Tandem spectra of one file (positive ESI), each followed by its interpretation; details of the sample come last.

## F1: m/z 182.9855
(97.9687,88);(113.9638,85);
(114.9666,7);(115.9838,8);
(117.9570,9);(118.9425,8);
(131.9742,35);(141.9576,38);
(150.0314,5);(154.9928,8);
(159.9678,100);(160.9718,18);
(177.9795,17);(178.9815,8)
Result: Reads as inorganic or metal-containing ion. Retention time: 10.4 min.

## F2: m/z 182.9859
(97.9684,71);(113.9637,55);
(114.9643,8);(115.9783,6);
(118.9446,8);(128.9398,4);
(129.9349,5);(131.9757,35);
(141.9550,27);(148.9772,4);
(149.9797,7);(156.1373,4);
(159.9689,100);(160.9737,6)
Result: Reads as inorganic or metal-containing ion. Retention time: 10.5 min.

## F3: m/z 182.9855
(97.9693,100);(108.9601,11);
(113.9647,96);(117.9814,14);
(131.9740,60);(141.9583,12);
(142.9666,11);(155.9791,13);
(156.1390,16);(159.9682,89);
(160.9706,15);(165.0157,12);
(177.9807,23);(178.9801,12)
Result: Reads as inorganic or metal-containing ion. Retention time: 10.6 min.

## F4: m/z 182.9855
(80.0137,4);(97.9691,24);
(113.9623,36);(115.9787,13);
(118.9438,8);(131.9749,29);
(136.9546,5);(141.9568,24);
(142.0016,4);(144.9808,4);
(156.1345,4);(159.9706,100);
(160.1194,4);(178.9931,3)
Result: Reads as inorganic or metal-containing ion. Retention time: 10.6 min.

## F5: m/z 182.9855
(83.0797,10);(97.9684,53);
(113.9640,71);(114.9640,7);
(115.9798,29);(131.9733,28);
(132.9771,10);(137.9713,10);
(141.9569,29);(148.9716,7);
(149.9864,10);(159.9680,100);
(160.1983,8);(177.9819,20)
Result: Reads as inorganic or metal-containing ion. Retention time: 10.5 min.

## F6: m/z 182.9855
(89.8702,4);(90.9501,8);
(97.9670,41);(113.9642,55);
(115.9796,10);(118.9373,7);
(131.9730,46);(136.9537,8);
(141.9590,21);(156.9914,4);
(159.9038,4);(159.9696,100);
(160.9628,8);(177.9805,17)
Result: Reads as inorganic or metal-containing ion. Retention time: 10.5 min.

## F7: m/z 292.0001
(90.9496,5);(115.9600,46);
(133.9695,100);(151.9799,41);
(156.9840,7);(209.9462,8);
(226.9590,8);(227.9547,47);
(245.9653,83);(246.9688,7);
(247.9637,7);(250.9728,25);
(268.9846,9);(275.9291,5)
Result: Reads as inorganic or metal-containing ion. Retention time: 10.4 min.

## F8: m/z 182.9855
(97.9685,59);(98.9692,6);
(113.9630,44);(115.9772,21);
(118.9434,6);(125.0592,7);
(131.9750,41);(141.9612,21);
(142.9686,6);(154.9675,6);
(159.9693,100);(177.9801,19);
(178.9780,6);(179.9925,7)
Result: Reads as inorganic or metal-containing ion. Retention time: 10.5 min.

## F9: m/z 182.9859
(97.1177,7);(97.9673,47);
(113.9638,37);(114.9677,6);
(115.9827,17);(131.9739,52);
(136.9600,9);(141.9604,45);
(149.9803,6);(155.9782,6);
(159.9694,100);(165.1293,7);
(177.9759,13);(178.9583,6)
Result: Reads as inorganic or metal-containing ion. Retention time: 10.5 min.

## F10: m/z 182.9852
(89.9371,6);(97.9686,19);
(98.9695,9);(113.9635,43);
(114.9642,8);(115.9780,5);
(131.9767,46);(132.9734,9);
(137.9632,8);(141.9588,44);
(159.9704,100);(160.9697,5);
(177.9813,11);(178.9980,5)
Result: Reads as inorganic or metal-containing ion. Retention time: 10.4 min.

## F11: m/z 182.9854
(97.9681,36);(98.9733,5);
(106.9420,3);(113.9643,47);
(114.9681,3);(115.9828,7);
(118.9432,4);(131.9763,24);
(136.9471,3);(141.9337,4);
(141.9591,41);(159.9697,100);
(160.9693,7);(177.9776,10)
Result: Reads as inorganic or metal-containing ion. Retention time: 10.5 min.

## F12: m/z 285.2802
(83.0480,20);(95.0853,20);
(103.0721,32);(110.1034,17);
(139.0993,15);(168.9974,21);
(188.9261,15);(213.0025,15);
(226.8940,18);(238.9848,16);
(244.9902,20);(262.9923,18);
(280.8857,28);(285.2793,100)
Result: Best ion formula, uncertain: C18H37O2+. This scan alone may not settle the call. Some main peaks are unassigned, so the spectrum may be mixed. Retention time: 10.5 min.

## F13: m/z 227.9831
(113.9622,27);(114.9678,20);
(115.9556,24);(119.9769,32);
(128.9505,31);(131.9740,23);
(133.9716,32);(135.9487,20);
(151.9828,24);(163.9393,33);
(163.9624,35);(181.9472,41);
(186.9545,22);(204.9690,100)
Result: Reads as inorganic or metal-containing ion. This scan alone may not settle the call. Retention time: 10.5 min.

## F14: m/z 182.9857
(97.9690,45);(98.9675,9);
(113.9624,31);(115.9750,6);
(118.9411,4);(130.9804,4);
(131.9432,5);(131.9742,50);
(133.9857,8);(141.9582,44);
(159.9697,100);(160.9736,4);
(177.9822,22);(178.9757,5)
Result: Reads as inorganic or metal-containing ion. Retention time: 10.5 min.

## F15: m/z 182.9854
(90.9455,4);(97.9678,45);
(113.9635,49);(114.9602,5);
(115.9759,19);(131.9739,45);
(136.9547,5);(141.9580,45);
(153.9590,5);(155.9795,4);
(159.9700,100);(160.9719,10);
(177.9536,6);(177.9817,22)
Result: Reads as inorganic or metal-containing ion. Retention time: 10.5 min.

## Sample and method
MS platform: maXis
Study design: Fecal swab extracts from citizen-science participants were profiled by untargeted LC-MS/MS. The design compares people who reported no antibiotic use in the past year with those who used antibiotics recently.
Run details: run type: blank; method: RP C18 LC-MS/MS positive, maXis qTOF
Data set: AMG 500 antibiotics 09222016
Tags: Fecal, American Gut, antibiotic
Repository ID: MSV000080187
